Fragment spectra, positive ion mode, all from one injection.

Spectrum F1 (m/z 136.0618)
136.062 (27, C5H6N5+ (precursor)), 128.045 (8), 119.035 (83, C5H3N4+ (NH3 lost)), 112.051 (11), 110.035 (100), 94.040 (55, C4H4N3+ (CH2N2 lost)), 92.024 (2), 91.054 (7), 82.040 (12, C3H4N3+ (C2H2N2 lost)), 81.008 (5), 67.029 (4), 55.029 (6, C2H3N2+ (C3H3N3 lost))
ID: Ion formula C5H6N5+; adduct and structure open. It comes off at 59 s. Energy setting: 40.

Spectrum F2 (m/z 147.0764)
130.086 (2), 130.050 (31, C5H8NO3+ (NH3 lost)), 119.085 (2), 119.049 (23), 103.054 (3), 102.969 (9), 102.055 (5, C4H8NO2+ (CH3NO lost)), 91.054 (13), 90.948 (4), 84.081 (11), 84.044 (100, C4H6NO+ (CH5NO2 lost)), 74.024 (2), 72.937 (3), 56.050 (4)
ID: Likely Glutamine, NC(=O)CCC(N)C(=O)O (C5H10N2O3, [M+H]+). Class: Carboxylic acids and derivatives. It comes off at 60 s. Energy setting: 40.
Candidates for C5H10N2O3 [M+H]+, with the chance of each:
  0.90 Glutamine, NC(=O)CCC(N)C(=O)O
  0.10 other

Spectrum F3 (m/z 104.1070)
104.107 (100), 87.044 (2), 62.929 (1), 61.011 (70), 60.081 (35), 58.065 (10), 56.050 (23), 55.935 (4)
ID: Ion formula C5H14NO+; adduct and structure open. The spectrum may be mixed. It comes off at 58 s. Energy setting: 40.

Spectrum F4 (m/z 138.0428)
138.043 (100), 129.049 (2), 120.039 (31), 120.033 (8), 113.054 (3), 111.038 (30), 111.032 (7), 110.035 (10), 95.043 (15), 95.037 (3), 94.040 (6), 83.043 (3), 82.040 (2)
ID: No confident formula. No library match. The spectrum may be mixed. It comes off at 57 s. Energy setting: 40.

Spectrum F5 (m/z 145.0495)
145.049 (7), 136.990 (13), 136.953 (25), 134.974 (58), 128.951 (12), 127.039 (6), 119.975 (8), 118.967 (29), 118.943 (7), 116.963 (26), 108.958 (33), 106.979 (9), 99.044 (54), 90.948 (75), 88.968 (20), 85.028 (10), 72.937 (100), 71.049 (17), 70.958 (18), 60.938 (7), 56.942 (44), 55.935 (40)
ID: Ion formula C6H9O4+; adduct and structure open. Much of the strong signal is not assigned to this ion. It comes off at 63 s. Energy setting: 40.

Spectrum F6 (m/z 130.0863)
130.086 (3, C6H12NO2+ (precursor)), 85.028 (3), 84.081 (22, C5H10N+ (CH2O2 lost)), 84.044 (100, C4H6NO+ (C2H6O lost)), 56.050 (4)
ID: [M+H]+ of C6H11NO2; best candidate, uncertain: Pipecolic acid, O=C(O)C1CCCCN1. Class: Carboxylic acids and derivatives. The spectrum may be mixed. It comes off at 56 s. Energy setting: 40.
Candidates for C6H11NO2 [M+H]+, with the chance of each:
  0.68 Pipecolic acid, O=C(O)C1CCCCN1
  0.32 other

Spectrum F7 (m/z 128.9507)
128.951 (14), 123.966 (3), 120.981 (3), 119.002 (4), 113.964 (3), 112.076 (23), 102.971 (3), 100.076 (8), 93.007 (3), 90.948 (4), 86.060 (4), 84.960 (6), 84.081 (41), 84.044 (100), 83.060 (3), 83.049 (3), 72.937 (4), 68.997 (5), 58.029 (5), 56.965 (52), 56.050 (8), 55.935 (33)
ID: Likely inorganic or metal-containing ion. A better scan would help confirm this. It comes off at 63 s. Energy setting: 40.

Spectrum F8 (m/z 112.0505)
112.051 (100, C4H6N3O+ (precursor)), 96.008 (18), 95.024 (27, C4H3N2O+ (NH3 lost)), 94.040 (4, C4H4N3+ (H2O lost)), 88.952 (1), 84.081 (1), 71.929 (1), 70.942 (1), 70.065 (1), 70.029 (21, C3H4NO+ (CH2N2 lost)), 69.045 (7, C3H5N2+ (HNCO lost)), 68.050 (1), 68.013 (1, C3H2NO+ (CH4N2 lost)), 67.029 (1)
ID: Likely Cytosine, N=c1ccnc(O)[nH]1 (C4H5N3O, [M+H]+). Class: Diazines. It comes off at 56 s. Energy setting: 40.
Candidates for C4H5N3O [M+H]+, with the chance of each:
  0.73 Cytosine, N=c1ccnc(O)[nH]1
  0.04 Isocytosine, Nc1nc(=O)cc[nH]1
  0.23 other

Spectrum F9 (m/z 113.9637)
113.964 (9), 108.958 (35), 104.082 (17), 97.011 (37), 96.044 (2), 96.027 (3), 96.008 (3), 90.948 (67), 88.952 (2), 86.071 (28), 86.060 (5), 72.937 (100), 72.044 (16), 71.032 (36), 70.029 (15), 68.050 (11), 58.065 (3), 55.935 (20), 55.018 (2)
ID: No confident formula. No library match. The spectrum may be mixed. It comes off at 57 s. Energy setting: 40.

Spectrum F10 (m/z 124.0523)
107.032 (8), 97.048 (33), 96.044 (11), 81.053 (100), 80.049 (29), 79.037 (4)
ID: No confident formula. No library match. The spectrum may be mixed. It comes off at 56 s. Energy setting: 40.

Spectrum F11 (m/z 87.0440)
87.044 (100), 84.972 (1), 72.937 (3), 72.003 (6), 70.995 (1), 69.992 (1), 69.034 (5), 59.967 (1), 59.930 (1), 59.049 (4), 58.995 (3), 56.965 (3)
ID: Ion formula probably C4H7O2+. It comes off at 62 s. Energy setting: 40.

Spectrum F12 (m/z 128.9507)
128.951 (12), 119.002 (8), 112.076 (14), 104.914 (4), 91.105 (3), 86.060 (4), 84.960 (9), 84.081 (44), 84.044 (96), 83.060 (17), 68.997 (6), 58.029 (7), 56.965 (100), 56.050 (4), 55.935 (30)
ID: No confident formula. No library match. It comes off at 56 s. Energy setting: 40.

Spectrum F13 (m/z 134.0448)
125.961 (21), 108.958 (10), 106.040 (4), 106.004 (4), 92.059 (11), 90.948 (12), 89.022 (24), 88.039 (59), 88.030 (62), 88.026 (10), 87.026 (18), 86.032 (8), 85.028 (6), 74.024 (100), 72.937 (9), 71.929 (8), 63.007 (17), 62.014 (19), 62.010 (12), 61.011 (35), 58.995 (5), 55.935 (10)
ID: Ion formula probably C4H8NO4+. This spectrum alone may not be enough to confirm it. It comes off at 63 s. Energy setting: 40.

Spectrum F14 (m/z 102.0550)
102.055 (47, C4H8NO2+ (precursor)), 97.008 (24), 95.951 (8), 90.948 (8), 85.927 (5), 85.028 (67, C4H5O2+ (NH3 lost)), 84.045 (52, C4H6NO+ (H2O lost)), 83.986 (5), 77.941 (5), 74.096 (10), 74.060 (30, C3H8NO+ (CO lost)), 74.024 (30, C2H4NO2+ (C2H4 lost)), 72.937 (9), 60.938 (12), 60.045 (23, C2H6NO+ (C2H2O lost)), 59.930 (17), 58.065 (6, C3H8N+ (CO2 lost)), 57.070 (4), 57.034 (9, C3H5O+ (CH3NO lost)), 56.050 (98, C3H6N+ (CH2O2 lost)), 55.935 (100), 53.074 (4)
ID: Ion formula C4H8NO2+; adduct and structure open. May be an in-source fragment. It comes off at 57 s. Energy setting: 40.

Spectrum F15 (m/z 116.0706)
116.071 (12, C5H10NO2+ (precursor)), 108.958 (7), 92.948 (2), 90.948 (11), 74.938 (2), 74.024 (2), 72.937 (16), 70.065 (100, C4H8N+ pyrrolinium (proline/pyrrolidine immonium)), 55.935 (4)
ID: Likely Proline, O=C(O)C1CCCN1 (C5H9NO2, [M+H]+). Class: Carboxylic acids and derivatives. It comes off at 58 s. Energy setting: 40.
Candidates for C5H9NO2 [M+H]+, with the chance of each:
  0.79 Proline, O=C(O)C1CCCN1
  0.21 other

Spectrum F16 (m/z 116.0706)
116.071 (15, C5H10NO2+ (precursor)), 110.959 (3), 108.958 (6), 98.060 (2), 97.008 (4), 92.948 (6), 90.948 (13), 84.045 (4), 74.938 (8), 74.024 (3), 72.937 (17), 71.049 (3), 70.065 (100, C4H8N+ pyrrolinium (proline/pyrrolidine immonium)), 57.935 (2), 56.050 (4), 55.935 (4)
ID: Likely Proline, O=C(O)C1CCCN1 (C5H9NO2, [M+H]+). Class: Carboxylic acids and derivatives. It comes off at 63 s. Energy setting: 40.
Candidates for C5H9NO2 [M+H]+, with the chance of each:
  0.80 Proline, O=C(O)C1CCCN1
  0.20 other

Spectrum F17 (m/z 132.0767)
132.077 (40, C4H10N3O2+ (precursor)), 114.066 (2), 90.055 (100, C3H8NO2+ (CH2N2 lost)), 87.055 (6, C3H7N2O+ (CH3NO lost)), 87.026 (10), 61.011 (6), 55.935 (4)
ID: Likely Creatine, CN(CC(=O)O)C(=N)N (C4H9N3O2, [M+H]+). Class: Carboxylic acids and derivatives. It comes off at 59 s. Energy setting: 40.
Candidates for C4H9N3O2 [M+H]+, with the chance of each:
  0.83 Creatine, CN(CC(=O)O)C(=N)N
  0.17 other

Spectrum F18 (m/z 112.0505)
112.051 (100, C4H6N3O+ (precursor)), 96.008 (18), 95.024 (29, C4H3N2O+ (NH3 lost)), 94.040 (3, C4H4N3+ (H2O lost)), 94.029 (2), 88.952 (1), 84.081 (1), 84.044 (1), 70.942 (1), 70.065 (1), 70.029 (22, C3H4NO+ (CH2N2 lost)), 69.045 (8, C3H5N2+ (HNCO lost)), 68.050 (1), 68.013 (1), 67.029 (1), 56.050 (1)
ID: Likely Cytosine, N=c1ccnc(O)[nH]1 (C4H5N3O, [M+H]+). Class: Diazines. It comes off at 60 s. Energy setting: 40.
Candidates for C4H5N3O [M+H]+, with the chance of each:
  0.73 Cytosine, N=c1ccnc(O)[nH]1
  0.04 Isocytosine, Nc1nc(=O)cc[nH]1
  0.23 other

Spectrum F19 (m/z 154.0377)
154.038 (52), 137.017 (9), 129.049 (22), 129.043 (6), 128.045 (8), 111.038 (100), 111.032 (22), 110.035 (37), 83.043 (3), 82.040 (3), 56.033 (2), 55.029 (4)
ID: No confident formula. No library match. The spectrum may be mixed. It comes off at 61 s. Energy setting: 40.

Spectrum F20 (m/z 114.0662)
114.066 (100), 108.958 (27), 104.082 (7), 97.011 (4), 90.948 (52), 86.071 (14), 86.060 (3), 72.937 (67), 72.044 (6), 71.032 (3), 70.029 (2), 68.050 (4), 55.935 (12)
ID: Ion formula C4H8N3O+; adduct and structure open. Another ion of the same compound would help confirm this. Much of the strong signal is not assigned to this ion. It comes off at 63 s. Energy setting: 40.

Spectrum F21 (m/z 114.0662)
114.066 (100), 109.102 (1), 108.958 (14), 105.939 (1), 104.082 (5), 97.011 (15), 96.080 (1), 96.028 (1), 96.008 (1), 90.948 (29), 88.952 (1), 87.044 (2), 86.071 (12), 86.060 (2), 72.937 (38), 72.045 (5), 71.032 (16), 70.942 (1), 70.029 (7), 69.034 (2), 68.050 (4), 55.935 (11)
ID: Ion formula C4H8N3O+; adduct and structure open. Another ion of the same compound would help confirm this. It comes off at 58 s. Energy setting: 40.

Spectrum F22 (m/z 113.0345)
113.035 (100, C4H5N2O2+ (precursor)), 96.008 (42, C4H2NO2+ (NH3 lost)), 95.024 (6, C4H3N2O+ (H2O lost)), 72.937 (2), 70.029 (59, C3H4NO+ (HNCO lost)), 68.013 (1)
ID: Likely Uracil, O=c1cc[nH]c(=O)[nH]1 (C4H4N2O2, [M+H]+). Class: Diazines. It comes off at 57 s. Energy setting: 40.
Candidates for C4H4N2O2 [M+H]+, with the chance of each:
  0.79 Uracil, O=c1cc[nH]c(=O)[nH]1
  0.21 other

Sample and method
Source: Homo sapiens
Acquired on: Thermo Q Exactive HF-X Orbitrap
Method: reversed phase C18, positive mode
Treatment: beta-glucan
Material: monocytes (cultured cells)
Sample metadata: chromatography: Reversed phase; ACQUITY UPLC BEH C18 (100 x 2.1mm,1.7um); sample source: Cultured cells
Project: Lactate activates trained immunity by fueling the tricarboxylic acid cycle and regulating histone lactylation
